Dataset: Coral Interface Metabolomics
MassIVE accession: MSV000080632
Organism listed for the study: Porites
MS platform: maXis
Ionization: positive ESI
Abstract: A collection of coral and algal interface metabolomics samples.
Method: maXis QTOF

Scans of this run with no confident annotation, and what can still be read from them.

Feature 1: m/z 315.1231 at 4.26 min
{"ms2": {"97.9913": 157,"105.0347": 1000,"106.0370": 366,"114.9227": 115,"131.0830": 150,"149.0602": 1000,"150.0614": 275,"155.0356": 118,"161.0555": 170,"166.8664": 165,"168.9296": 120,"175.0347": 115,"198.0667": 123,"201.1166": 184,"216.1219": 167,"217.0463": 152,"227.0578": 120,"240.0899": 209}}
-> Ion formula probably C18H19O5+. Some main peaks are unassigned, so the spectrum may be mixed.

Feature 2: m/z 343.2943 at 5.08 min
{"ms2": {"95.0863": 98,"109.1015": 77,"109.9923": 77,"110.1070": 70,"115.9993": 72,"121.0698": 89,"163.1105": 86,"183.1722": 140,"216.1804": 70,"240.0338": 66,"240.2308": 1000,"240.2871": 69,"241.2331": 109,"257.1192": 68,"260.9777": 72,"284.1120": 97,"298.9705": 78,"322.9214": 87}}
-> The ion is C19H39N2O3+.

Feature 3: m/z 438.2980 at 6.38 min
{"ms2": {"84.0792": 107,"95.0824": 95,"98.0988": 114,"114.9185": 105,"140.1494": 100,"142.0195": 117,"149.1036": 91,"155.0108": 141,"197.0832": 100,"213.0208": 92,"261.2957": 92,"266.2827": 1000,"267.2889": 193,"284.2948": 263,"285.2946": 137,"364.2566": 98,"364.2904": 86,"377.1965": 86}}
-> The ion is C21H45NO6P+.

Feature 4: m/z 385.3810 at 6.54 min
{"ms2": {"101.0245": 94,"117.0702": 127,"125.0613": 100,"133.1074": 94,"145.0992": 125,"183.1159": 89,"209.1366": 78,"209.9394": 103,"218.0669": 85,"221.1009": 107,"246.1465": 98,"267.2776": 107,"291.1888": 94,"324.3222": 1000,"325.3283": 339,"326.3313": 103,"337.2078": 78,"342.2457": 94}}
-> Fragments with one fitting formula: 117.0702 C9H9+.

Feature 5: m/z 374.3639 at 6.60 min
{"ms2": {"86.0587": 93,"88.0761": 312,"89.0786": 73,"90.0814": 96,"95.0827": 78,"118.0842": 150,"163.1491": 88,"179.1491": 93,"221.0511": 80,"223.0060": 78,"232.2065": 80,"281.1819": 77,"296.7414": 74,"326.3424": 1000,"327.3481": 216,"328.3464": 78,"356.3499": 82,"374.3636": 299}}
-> Fragments with one fitting formula: 88.0761 C4H10NO+. Formula candidates: C22H48NO3+ (score 0.50, explains 29%).

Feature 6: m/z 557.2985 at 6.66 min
{"ms2": {"86.1019": 157,"96.0951": 151,"97.1023": 117,"104.1101": 119,"109.0303": 116,"109.1025": 206,"113.1356": 132,"123.1195": 174,"135.0802": [128, "C9H11O+"],"173.1283": 114,"181.0158": [135, "C5H9O5S+"],"190.9998": 208,"239.2371": [644, "C16H31O+"],"257.2464": [228, "C16H33O2+"],"289.2519": [125, "C20H33O+"],"313.2743": [1000, "C19H37O3+"],"314.2796": 375,"331.2860": [144, "C19H39O4+"]}}
-> Tentatively the lipid SQMG 16:0 (C25H48O11S, [M+H]+).

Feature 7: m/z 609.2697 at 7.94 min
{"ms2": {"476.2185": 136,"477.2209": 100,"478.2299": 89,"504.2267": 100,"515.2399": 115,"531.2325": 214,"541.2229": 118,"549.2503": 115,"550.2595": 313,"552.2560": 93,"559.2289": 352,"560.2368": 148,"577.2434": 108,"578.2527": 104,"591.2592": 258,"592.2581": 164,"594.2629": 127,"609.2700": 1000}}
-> The ion is C35H37N4O6+.

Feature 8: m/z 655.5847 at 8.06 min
{"ms2": {"148.0137": 75,"175.0327": 70,"212.0882": 70,"277.0009": 57,"286.1368": 75,"335.7499": 59,"337.1055": 219,"337.1757": 76,"338.1076": 74,"339.2865": [1000, "C19H40NaO3+"],"340.2904": 281,"351.2321": 76,"469.1212": 60,"541.2139": 59,"595.2565": 59,"609.4929": 70,"637.3024": 65,"653.3381": 60}}
-> Ion formula probably C38H80NaO6+. A better scan would help confirm this.

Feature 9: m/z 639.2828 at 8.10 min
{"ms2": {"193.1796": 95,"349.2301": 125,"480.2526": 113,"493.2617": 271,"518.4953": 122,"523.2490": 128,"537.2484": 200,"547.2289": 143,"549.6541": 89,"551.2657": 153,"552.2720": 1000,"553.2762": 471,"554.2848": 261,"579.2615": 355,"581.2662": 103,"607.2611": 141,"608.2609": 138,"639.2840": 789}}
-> Ion formula probably C36H39N4O7+. A better scan would help confirm this.

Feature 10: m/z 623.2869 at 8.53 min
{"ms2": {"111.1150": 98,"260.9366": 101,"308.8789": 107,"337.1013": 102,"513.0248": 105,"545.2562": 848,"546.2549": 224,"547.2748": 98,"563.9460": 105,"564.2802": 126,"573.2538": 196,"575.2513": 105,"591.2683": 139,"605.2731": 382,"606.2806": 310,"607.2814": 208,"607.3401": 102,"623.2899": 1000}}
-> Ion formula probably C36H39N4O6+.

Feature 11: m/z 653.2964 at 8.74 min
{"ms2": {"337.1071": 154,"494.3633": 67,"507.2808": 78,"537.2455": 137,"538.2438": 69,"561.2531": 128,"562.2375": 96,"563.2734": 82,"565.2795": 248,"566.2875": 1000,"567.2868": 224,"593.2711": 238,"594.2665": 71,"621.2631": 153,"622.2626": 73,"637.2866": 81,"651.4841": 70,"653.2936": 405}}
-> The ion is C37H41N4O7+. A better scan would help confirm this.

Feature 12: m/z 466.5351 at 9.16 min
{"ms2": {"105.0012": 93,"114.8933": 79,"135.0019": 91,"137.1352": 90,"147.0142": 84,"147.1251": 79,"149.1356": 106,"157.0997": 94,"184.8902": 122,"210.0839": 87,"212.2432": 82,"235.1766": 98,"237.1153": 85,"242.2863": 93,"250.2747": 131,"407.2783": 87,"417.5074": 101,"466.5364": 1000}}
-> Ion formula probably C32H68N+. A better scan would help confirm this.

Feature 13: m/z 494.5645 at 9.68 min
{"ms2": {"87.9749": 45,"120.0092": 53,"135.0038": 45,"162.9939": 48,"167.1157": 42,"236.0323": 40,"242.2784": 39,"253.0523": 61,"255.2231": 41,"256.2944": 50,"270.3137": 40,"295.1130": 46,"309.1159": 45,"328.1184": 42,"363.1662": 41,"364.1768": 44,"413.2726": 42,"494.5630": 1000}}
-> Ion formula probably C34H72N+. A better scan would help confirm this.

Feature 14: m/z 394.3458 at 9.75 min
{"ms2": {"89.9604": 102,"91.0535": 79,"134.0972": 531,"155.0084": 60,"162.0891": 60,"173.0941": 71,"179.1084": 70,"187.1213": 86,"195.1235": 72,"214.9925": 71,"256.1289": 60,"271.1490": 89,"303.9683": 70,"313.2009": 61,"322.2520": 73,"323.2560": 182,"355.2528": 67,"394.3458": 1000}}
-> Ion formula probably C28H44N+. A better scan would help confirm this.

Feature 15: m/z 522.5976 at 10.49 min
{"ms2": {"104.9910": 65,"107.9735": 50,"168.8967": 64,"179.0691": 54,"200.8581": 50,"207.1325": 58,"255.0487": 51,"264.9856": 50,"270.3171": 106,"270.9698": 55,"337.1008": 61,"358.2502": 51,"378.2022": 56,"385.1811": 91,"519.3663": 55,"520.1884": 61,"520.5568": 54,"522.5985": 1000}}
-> Ion formula probably C36H76N+. A better scan would help confirm this.
